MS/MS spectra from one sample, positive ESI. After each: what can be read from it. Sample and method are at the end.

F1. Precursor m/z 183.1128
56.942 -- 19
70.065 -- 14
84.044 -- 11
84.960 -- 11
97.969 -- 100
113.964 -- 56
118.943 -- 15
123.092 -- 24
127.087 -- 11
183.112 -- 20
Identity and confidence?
Ion formula probably C9H15N2O2+. The call may need more than this one scan. Some main peaks are unassigned, so the spectrum may be mixed. tR 4.5 min.

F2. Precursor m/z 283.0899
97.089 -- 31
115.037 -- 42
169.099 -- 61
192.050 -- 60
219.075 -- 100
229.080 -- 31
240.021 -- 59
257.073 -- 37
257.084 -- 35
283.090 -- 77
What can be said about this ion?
Neutral losses: CH2O2 + H2O to 219.075. Formula: undetermined. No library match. tR 4.5 min.

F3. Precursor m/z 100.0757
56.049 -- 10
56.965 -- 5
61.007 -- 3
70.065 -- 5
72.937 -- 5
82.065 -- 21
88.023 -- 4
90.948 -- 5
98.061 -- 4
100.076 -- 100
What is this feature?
Ion formula C5H10NO+; adduct and structure open. tR 4.6 min.

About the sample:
Sample origin: Pseudomonas aurantiaca
Mass spectrometer: maXis
Preparation in this study: Cultures grown in DMBgly, KsB, MM9 or R4 media; extracts analysed by LC-MS/MS on a maXis qTOF.
Strain: PB-St2
Medium: KsB
Dataset: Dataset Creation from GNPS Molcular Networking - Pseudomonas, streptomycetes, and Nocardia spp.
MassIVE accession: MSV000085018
